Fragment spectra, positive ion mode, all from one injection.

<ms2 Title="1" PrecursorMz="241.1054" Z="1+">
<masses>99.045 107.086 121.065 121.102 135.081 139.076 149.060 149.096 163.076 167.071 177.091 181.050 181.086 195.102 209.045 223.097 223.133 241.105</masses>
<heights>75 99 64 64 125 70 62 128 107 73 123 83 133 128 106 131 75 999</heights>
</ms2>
Precursor loses C2H4O2 to 181.086, CH2O2 + H2O to 177.091. Fragments with one fitting formula: 99.045 C5H7O2+. No confident formula. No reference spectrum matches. RT = 195 s

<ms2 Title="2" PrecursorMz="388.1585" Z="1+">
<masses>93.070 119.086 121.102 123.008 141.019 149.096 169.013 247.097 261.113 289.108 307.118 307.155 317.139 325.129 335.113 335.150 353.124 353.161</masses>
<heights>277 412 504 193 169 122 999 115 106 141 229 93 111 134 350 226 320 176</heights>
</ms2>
Reads as metal adduct ion. RT = 195 s

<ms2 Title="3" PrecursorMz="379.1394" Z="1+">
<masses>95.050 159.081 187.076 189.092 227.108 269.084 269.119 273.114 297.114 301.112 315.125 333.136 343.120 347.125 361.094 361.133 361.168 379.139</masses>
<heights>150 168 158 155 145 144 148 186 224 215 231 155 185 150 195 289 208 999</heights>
<annotation>"C6H7O+" "C11H11O+" "C12H11O2+" "C12H13O2+" "C15H15O2+" "" "C17H17O3+" "C16H17O4+" "C18H17O4+" "" "C18H19O5+" "C18H21O6+" "C19H19O6+" "" "" "" "" "precursor"</annotation>
</ms2>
Composition C19H23O8+; not identified further. RT = 194 s

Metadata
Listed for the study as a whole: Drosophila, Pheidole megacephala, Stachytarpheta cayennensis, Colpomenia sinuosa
MS platform: Q Exactive
Material: seawater dissolved organic matter
Method: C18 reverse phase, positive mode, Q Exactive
Latitude and longitude as deposited: 21.62 N, 158.02 W
Extract: methanol (100%)
Title: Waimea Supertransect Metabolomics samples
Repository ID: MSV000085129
